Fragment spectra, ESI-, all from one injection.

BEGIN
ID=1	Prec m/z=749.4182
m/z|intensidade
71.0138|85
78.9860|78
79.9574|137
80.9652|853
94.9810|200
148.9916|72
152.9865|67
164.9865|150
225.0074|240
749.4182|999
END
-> A weak lead: SQDG 28:2;O, C37H66O13S, [M-H]-. Collision energy 27.5.
Annotated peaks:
71.0138 C3H3O2-
78.9860 CH3O2S-
80.9652 HO3S-
94.9810 CH3O3S-
148.9916 C4H5O4S-
152.9865 C3H5O5S-
164.9865 C4H5O5S-
225.0074 C6H9O7S-
749.4182 precursor

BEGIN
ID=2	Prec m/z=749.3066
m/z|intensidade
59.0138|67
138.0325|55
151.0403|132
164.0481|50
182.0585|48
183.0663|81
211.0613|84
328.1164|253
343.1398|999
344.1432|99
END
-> Candidate ion formulas, none certain: C30H53O21- (score 0.68, explains 98%). Assuming C30H53O21-: assigned ions: 343.1398 C16H23O8-, 211.0613 C10H11O5-, 183.0663 C9H11O4-, 151.0403 C8H7O3-, 59.0138 C2H3O2-. Collision energy 27.5.

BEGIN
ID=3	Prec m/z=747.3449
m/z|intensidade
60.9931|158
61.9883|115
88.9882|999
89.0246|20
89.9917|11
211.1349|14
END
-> Candidate ion formulas, none certain: C36H51N4O13- (score 0.23, explains 95%). Collision energy 27.5.

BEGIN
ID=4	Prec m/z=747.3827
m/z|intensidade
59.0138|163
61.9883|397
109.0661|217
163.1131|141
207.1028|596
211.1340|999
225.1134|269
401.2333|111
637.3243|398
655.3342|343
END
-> Tentative composition C36H59O16-. Collision energy 27.5.
Annotated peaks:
59.0138 C2H3O2-
109.0661 C7H9O-
163.1131 C11H15O-
207.1028 C12H15O3-
211.1340 C12H19O3-
225.1134 C12H17O4-
401.2333 C24H33O5-
637.3243 C33H49O12-
655.3342 C33H51O13-

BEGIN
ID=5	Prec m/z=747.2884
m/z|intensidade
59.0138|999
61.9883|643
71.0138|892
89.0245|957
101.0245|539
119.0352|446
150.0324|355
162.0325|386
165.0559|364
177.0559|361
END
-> Tentative composition C37H47O16-. Collision energy 27.5.
Annotated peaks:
59.0138 C2H3O2-
71.0138 C3H3O2-
89.0245 C3H5O3-
101.0245 C4H5O3-
119.0352 C4H7O4-
150.0324 C8H6O3-•
162.0325 C9H6O3-•
165.0559 C9H9O3-
177.0559 C10H9O3-

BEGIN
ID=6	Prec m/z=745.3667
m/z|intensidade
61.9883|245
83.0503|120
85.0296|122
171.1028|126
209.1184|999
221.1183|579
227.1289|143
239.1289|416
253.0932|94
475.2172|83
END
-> Low-mass fragments fit 171.1028 C9H15O3-, 85.0296 C4H5O2-, 83.0503 C5H7O-. Collision energy 27.5.

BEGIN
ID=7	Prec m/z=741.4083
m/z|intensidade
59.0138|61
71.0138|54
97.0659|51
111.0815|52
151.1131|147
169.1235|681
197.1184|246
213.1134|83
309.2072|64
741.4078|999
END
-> C38H61O14-; most likely C38H62O14 as [M-H]-. No structure assigned. Collision energy 27.5.
Annotated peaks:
59.0138 C2H3O2-
71.0138 C3H3O2-
97.0659 C6H9O-
111.0815 C7H11O-
151.1131 C10H15O-
169.1235 C10H17O2-
197.1184 C11H17O3-
213.1134 C11H17O4-
309.2072 C18H29O4-
741.4078 precursor

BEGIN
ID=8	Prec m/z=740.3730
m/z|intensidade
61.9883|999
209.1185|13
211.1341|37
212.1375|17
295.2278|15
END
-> Unassigned. Collision energy 27.5.

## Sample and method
Study organism: Quercus aliena var. acutiserrata
Instrument: Q Exactive
Title: Reference metabolome of Quercus aliena var. acutiserrata, several tissues, redundant spectra removed
